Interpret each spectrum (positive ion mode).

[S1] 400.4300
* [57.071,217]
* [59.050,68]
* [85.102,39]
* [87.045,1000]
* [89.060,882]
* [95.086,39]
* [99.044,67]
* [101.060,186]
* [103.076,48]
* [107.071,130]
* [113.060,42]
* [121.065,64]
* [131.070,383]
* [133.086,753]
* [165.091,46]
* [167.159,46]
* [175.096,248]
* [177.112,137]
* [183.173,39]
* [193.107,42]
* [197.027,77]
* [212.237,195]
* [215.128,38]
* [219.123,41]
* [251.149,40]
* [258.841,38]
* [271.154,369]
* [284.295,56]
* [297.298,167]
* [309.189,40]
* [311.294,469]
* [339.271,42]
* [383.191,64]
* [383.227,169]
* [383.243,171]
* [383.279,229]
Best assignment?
Low-mass fragments fit 107.071 C4H11O3+, 101.060 C5H9O2+, 99.044 C5H7O2+, 89.060 C4H9O2+, 87.045 C4H7O2+, 59.050 C3H7O+, 57.071 C4H9+. Often a marker: 89.060 (polyethylene glycol unit); isomers are possible. No confident formula. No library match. CE 25.

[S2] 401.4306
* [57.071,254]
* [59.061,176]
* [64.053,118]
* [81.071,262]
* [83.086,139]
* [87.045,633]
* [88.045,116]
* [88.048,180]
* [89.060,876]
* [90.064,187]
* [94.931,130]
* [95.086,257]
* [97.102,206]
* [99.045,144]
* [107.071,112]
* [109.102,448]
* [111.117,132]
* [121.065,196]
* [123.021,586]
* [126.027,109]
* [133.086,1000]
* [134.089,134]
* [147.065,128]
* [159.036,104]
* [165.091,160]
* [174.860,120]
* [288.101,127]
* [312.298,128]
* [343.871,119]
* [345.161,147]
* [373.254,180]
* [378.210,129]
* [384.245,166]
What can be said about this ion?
Low-mass fragments fit 109.102 C8H13+, 107.071 C4H11O3+, 99.045 C5H7O2+, 97.102 C7H13+, 95.086 C7H11+, 89.060 C4H9O2+, 87.045 C4H7O2+, 83.086 C6H11+, 81.071 C6H9+, 59.061 C2H7N2+, 57.071 C4H9+. Often a marker: 89.060 (polyethylene glycol unit); isomers are possible. No confident formula. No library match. CE 25.

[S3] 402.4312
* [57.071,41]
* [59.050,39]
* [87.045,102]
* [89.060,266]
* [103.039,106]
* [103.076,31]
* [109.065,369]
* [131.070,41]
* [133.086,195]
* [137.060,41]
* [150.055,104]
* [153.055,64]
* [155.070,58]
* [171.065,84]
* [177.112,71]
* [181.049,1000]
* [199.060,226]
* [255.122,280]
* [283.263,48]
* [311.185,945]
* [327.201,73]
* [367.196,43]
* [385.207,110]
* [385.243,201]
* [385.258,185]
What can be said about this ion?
Low-mass fragments fit 109.065 C7H9O+, 103.039 C4H7O3+, 89.060 C4H9O2+, 87.045 C4H7O2+. Often a marker: 89.060 (polyethylene glycol unit); isomers are possible. No confident formula. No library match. CE 25.

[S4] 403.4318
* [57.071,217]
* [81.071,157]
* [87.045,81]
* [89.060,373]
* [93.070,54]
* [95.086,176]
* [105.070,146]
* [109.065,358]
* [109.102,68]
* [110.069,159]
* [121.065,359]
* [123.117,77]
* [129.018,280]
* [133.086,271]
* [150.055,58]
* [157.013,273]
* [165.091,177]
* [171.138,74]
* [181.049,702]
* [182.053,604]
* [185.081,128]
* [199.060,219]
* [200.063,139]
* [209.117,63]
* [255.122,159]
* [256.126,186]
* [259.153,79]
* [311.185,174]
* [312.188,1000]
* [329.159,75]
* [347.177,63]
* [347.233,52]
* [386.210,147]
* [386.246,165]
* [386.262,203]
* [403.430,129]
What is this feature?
Low-mass fragments fit 109.102 C8H13+, 109.065 C7H9O+, 105.070 C8H9+, 95.086 C7H11+, 93.070 C7H9+, 89.060 C4H9O2+, 87.045 C4H7O2+, 81.071 C6H9+, 57.071 C4H9+. Often a marker: 89.060 (polyethylene glycol unit); isomers are possible. No confident formula. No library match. CE 25.

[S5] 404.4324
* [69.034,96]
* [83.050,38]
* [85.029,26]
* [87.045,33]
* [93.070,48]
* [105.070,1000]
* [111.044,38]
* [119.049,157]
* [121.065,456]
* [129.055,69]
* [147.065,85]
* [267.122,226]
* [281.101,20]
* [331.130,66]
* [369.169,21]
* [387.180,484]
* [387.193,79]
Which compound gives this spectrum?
Low-mass fragments fit 105.070 C8H9+, 69.034 C4H5O+. No confident formula. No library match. CE 25.

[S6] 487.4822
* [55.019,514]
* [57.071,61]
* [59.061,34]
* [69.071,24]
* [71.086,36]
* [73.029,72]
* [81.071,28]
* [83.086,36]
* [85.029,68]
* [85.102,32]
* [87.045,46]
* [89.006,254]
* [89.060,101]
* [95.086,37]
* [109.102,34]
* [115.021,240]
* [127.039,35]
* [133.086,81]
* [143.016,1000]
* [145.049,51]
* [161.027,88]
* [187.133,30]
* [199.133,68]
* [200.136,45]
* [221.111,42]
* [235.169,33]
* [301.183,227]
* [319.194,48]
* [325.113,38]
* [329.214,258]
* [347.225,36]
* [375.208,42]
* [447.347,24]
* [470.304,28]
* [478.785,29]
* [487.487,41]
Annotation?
Low-mass fragments fit 89.060 C4H9O2+, 85.029 C4H5O2+, 73.029 C3H5O2+. No confident formula. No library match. CE 25.

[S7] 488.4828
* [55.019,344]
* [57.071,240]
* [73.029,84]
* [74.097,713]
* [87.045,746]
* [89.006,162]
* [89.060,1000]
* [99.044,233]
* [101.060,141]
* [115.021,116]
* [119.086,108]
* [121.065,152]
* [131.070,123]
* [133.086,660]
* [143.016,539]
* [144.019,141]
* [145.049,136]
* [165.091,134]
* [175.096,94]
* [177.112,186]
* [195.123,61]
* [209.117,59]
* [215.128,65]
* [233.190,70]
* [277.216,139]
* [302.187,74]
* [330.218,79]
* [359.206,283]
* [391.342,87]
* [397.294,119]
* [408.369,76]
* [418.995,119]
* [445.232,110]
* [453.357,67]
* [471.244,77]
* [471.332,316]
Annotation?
Low-mass fragments fit 101.060 C5H9O2+, 99.044 C5H7O2+, 89.060 C4H9O2+, 87.045 C4H7O2+, 74.097 C4H12N+, 73.029 C3H5O2+, 57.071 C4H9+. Often a marker: 89.060 (polyethylene glycol unit); isomers are possible. No confident formula. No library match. CE 25.

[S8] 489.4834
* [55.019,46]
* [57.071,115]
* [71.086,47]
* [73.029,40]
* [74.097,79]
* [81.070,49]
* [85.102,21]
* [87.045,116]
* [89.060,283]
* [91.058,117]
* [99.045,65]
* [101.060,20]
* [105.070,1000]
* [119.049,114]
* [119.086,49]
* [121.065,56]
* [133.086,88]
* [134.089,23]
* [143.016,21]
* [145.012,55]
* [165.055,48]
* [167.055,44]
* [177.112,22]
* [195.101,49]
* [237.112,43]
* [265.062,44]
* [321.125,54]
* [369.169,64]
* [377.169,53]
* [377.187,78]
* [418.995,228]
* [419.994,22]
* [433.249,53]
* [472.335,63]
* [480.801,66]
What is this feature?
Low-mass fragments fit 105.070 C8H9+, 99.045 C5H7O2+, 89.060 C4H9O2+, 87.045 C4H7O2+, 74.097 C4H12N+, 57.071 C4H9+. Often a marker: 89.060 (polyethylene glycol unit); isomers are possible. No confident formula. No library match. CE 25.

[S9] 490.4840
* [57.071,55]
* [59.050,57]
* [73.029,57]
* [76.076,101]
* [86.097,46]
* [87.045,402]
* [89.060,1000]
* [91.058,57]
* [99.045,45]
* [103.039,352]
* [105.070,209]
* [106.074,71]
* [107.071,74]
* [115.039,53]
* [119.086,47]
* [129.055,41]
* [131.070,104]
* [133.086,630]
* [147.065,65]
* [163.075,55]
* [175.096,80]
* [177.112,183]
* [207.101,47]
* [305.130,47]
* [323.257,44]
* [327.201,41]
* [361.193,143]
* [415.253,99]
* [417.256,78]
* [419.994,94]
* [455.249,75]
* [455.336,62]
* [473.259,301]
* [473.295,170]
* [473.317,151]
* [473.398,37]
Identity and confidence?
Low-mass fragments fit 115.039 C5H7O3+, 107.071 C4H11O3+, 105.070 C8H9+, 103.039 C4H7O3+, 89.060 C4H9O2+, 87.045 C4H7O2+, 76.076 C3H10NO+, 73.029 C3H5O2+, 59.050 C3H7O+. Often a marker: 89.060 (polyethylene glycol unit); isomers are possible. No confident formula. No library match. CE 25.

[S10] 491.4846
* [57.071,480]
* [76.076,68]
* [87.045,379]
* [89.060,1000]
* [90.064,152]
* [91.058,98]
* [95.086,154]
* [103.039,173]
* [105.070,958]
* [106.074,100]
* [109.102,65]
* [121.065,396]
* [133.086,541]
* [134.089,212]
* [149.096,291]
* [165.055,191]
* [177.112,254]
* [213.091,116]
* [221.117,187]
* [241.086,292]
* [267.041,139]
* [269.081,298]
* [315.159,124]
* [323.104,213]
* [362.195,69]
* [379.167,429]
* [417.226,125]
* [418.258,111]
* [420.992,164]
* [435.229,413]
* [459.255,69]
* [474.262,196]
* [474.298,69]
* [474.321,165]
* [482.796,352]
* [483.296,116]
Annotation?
Low-mass fragments fit 109.102 C8H13+, 105.070 C8H9+, 103.039 C4H7O3+, 95.086 C7H11+, 89.060 C4H9O2+, 87.045 C4H7O2+, 76.076 C3H10NO+. Often a marker: 89.060 (polyethylene glycol unit); isomers are possible. No confident formula. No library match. CE 25.

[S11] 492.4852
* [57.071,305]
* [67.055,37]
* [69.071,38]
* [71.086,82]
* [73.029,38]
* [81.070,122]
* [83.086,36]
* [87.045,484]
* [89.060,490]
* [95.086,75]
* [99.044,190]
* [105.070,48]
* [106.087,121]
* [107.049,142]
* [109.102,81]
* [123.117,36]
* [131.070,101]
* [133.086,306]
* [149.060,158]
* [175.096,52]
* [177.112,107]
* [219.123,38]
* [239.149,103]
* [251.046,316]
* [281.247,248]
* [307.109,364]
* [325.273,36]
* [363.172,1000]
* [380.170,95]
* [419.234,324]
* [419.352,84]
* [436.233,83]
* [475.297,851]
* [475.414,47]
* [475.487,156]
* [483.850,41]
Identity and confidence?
Low-mass fragments fit 109.102 C8H13+, 107.049 C7H7O+, 106.087 C4H12NO2+, 99.044 C5H7O2+, 95.086 C7H11+, 89.060 C4H9O2+, 87.045 C4H7O2+, 81.070 C6H9+, 71.086 C5H11+, 57.071 C4H9+. Often a marker: 89.060 (polyethylene glycol unit); isomers are possible. No confident formula. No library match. CE 25.

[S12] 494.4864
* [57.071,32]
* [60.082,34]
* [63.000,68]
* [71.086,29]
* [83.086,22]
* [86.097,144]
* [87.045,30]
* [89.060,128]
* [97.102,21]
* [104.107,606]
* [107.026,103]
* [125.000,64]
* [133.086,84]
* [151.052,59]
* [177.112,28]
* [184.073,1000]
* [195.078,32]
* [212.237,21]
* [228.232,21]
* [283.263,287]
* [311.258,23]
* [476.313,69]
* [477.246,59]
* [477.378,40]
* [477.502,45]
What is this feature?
Low-mass fragments fit 104.107 C5H14NO+, 89.060 C4H9O2+, 86.097 C5H12N+. Often a marker: 104.107 (choline); isomers are possible. No confident formula. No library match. CE 25.

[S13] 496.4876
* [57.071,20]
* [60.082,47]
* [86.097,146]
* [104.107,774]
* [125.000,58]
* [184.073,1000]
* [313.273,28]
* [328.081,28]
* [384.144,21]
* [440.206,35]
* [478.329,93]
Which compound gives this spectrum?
Low-mass fragments fit 104.107 C5H14NO+, 86.097 C5H12N+. Often a marker: 104.107 (choline); isomers are possible. No confident formula. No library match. CE 25.

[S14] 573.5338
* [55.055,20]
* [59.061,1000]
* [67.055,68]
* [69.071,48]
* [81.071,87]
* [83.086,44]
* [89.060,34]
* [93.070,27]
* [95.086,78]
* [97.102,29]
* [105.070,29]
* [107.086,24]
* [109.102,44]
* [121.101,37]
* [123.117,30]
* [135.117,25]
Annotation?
Low-mass fragments fit 95.086 C7H11+, 81.071 C6H9+, 67.055 C5H7+, 59.061 C2H7N2+. No confident formula. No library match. CE 25.

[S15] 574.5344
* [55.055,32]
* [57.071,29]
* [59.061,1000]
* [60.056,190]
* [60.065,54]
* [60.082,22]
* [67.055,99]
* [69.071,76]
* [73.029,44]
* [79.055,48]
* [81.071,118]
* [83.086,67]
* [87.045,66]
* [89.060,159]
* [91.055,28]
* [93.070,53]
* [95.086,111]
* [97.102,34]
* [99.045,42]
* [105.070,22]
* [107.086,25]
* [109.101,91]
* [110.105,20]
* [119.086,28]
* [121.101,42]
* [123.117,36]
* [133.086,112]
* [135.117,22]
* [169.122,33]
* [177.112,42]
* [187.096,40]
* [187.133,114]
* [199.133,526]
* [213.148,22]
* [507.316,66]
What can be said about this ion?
Low-mass fragments fit 109.101 C8H13+, 95.086 C7H11+, 93.070 C7H9+, 89.060 C4H9O2+, 87.045 C4H7O2+, 83.086 C6H11+, 81.071 C6H9+, 69.071 C5H9+, 67.055 C5H7+, 59.061 C2H7N2+. Often a marker: 89.060 (polyethylene glycol unit); isomers are possible. No confident formula. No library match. CE 25.

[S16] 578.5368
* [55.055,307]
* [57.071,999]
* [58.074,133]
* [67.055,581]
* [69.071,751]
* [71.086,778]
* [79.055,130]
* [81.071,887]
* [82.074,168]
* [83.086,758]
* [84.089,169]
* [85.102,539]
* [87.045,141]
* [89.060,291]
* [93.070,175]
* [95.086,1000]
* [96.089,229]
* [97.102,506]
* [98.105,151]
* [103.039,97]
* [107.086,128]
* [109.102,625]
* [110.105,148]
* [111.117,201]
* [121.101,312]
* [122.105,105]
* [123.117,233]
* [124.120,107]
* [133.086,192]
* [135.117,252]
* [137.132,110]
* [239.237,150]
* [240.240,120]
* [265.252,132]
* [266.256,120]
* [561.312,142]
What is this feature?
Low-mass fragments fit 109.102 C8H13+, 107.086 C8H11+, 103.039 C4H7O3+, 97.102 C7H13+, 95.086 C7H11+, 93.070 C7H9+, 89.060 C4H9O2+, 87.045 C4H7O2+, 85.102 C6H13+, 83.086 C6H11+, 81.071 C6H9+, 79.055 C6H7+, 71.086 C5H11+, 69.071 C5H9+, 67.055 C5H7+, 57.071 C4H9+. Often a marker: 89.060 (polyethylene glycol unit); isomers are possible. No confident formula. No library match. CE 25.

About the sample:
Sample origin: Mus musculus
MS platform: Thermo Q Exactive Plus Orbitrap
Time: 12 weeks
Treatment: 500 nm polystyrene microplastic
Material: liver
Dose: 100 mg/kg body weight weekly
Sample: condition: 500 nm; chromatography: None (Direct infusion)
Project: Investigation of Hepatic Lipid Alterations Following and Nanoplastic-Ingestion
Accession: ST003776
